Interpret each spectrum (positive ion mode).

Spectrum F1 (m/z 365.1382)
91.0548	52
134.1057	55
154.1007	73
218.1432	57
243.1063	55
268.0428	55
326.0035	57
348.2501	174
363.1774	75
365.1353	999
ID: Tentative composition C20H22NaO5+. Another ion of the same compound would help confirm this. Eluted at 5.0 min.

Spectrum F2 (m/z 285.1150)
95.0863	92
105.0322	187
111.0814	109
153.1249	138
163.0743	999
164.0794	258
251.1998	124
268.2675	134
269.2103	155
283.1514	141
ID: C17H17O4+; most likely C17H16O4 as [M+H]+. No structure assigned. Eluted at 5.8 min.
Structure candidates for C17H16O4 [M+H]+, most likely first: 46% CC(COC(=O)c1ccccc1)OC(=O)c1ccccc1; 3% 3-benzoyloxypropyl benzoate, O=C(OCCCOC(=O)c1ccccc1)c1ccccc1; 51% something else
Peaks: m/z 95.0863 C7H11+; m/z 105.0322 C7H5O+; m/z 111.0814 C7H11O+; m/z 163.0743 C10H11O2+

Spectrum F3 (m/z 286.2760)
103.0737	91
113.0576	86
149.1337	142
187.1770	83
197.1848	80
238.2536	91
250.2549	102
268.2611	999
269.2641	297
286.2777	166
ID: Tentative composition C17H36NO2+. Eluted at 5.1 min.
Peaks: m/z 103.0737 C5H11O2+; m/z 113.0576 C6H9O2+; m/z 238.2536 C16H32N+; m/z 268.2611 C17H34NO+

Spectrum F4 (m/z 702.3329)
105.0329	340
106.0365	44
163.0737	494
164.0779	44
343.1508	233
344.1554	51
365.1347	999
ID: [2M+NH4]+ of C20H22O5; a weak lead is Di(propylene glycol) dibenzoate, CC(COCC(C)OC(=O)c1ccccc1)OC(=O)c1ccccc1 or something close to it. Another ion of the same compound would help confirm this. Eluted at 5.9 min.
Peaks: m/z 105.0329 C7H5O+; m/z 163.0737 C10H11O2+; m/z 343.1508 C20H23O5+

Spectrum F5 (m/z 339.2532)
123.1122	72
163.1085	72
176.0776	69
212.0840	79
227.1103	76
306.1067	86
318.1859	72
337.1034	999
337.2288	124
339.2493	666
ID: Tentative composition C18H36NaO4+. A better scan would help confirm this. Eluted at 5.6 min.

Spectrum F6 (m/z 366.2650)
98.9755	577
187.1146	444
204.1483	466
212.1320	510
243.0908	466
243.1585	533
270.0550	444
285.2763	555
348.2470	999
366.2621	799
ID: Tentative composition C21H36NO4+. A better scan would help confirm this. Eluted at 5.0 min.

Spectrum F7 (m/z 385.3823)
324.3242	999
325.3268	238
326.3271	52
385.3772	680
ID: Tentative composition C23H49N2O2+. A better scan would help confirm this. Eluted at 6.2 min.
Structure candidates for C23H48N2O2 [M+H]+, most likely first: 31% N,N-dimethyl-3-(octadecanoylamino)propan-1-amine oxide, CCCCCCCCCCCCCCCCCC(=O)NCCC[N+](C)(C)[O-]; 69% something else
Peaks: m/z 324.3242 C21H42NO+; m/z 385.3772 C23H49N2O2+ (precursor)

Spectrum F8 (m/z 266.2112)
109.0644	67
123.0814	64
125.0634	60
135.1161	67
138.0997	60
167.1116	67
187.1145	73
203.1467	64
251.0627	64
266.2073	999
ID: Ion formula C14H29NNaO2+; adduct and structure open. Another ion of the same compound would help confirm this. Eluted at 5.3 min.

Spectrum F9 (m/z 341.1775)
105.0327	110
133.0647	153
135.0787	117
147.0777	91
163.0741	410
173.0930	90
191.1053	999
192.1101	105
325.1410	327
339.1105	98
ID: [M+H]+ of C21H24O4; a weak lead is Bisphenol A diglycidyl ether, CC(C)(c1ccc(OCC2CO2)cc1)c1ccc(OCC2CO2)cc1 or something close to it. A better scan would help confirm this. Eluted at 5.6 min.
Structure candidates for C21H24O4 [M+H]+, most likely first: 25% Bisphenol A diglycidyl ether, CC(C)(c1ccc(OCC2CO2)cc1)c1ccc(OCC2CO2)cc1; 3% CC(C)(c1ccc(OCC2CO2)cc1)c1ccc(OC2CCO2)cc1; 72% something else
Peaks: m/z 105.0327 C7H5O+; m/z 133.0647 C9H9O+; m/z 135.0787 C9H11O+; m/z 147.0777 C10H11O+; m/z 163.0741 C10H11O2+; m/z 191.1053 C12H15O2+; m/z 325.1410 C20H21O4+

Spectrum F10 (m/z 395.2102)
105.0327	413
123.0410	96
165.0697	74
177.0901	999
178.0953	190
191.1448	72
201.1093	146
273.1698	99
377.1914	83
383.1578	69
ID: Tentative composition C21H31O7+. Eluted at 5.2 min.
Peaks: m/z 105.0327 C7H5O+; m/z 165.0697 C13H9+; m/z 177.0901 C11H13O2+; m/z 201.1093 C10H17O4+; m/z 273.1698 C14H25O5+; m/z 377.1914 C21H29O6+

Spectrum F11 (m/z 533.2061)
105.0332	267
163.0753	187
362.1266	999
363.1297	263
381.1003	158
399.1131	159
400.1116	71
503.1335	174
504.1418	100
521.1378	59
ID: [M+H]+ of C26H25FN8O4, probably C#CCN(Cc1cc2c(=O)[nH]c(C)nc2cc1C)c1ccc(C(=O)NC(CCc2nn[nH]n2)C(=O)O)c(F)c1. Likely class: Benzene and substituted derivatives. Eluted at 6.1 min.
Structure candidates for C26H25FN8O4 [M+H]+, most likely first: 78% C#CCN(Cc1cc2c(=O)[nH]c(C)nc2cc1C)c1ccc(C(=O)NC(CCc2nn[nH]n2)C(=O)O)c(F)c1; 22% something else

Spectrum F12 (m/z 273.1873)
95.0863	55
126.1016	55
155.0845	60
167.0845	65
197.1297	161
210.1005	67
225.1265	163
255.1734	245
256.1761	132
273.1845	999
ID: Tentative composition C18H25O2+. Eluted at 6.2 min.

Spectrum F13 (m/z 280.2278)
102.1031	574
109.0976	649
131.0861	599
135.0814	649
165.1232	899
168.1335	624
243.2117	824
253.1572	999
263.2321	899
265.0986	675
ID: Tentative composition C17H30NO2+. Eluted at 5.5 min.

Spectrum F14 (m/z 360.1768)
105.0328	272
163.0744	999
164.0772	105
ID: Likely Di(propylene glycol) dibenzoate, CC(COCC(C)OC(=O)c1ccccc1)OC(=O)c1ccccc1 or a close isomer (C20H22O5, [M+NH4]+). Likely class: Benzene and substituted derivatives. Eluted at 6.0 min.
Structure candidates for C20H22O5 [M+NH4]+, most likely first: 31% Di(propylene glycol) dibenzoate, CC(COCC(C)OC(=O)c1ccccc1)OC(=O)c1ccccc1; 14% 2-(2-benzoyloxypropoxy)propyl benzoate, CC(COC(=O)c1ccccc1)OCC(C)OC(=O)c1ccccc1; 6% 2-(1-benzoyloxypropan-2-yloxy)propyl benzoate, CC(COC(=O)c1ccccc1)OC(C)COC(=O)c1ccccc1; 4% 3-(3-benzoyloxypropoxy)propyl benzoate, O=C(OCCCOCCCOC(=O)c1ccccc1)c1ccccc1; 45% something else
Peaks: m/z 105.0328 C7H5O+; m/z 163.0744 C10H11O2+

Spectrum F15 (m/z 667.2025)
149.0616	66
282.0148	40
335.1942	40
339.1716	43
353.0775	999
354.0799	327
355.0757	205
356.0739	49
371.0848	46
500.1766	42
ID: Tentative composition C32H36NaO14+. A better scan would help confirm this. Eluted at 5.4 min.
Peaks: m/z 335.1942 C21H28NaO2+; m/z 371.0848 C21H16NaO5+

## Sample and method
Organism: Homo sapiens
Acquired on: maXis
Study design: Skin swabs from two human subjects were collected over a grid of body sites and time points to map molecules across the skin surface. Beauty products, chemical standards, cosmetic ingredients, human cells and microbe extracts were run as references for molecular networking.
Material: skin swab
Data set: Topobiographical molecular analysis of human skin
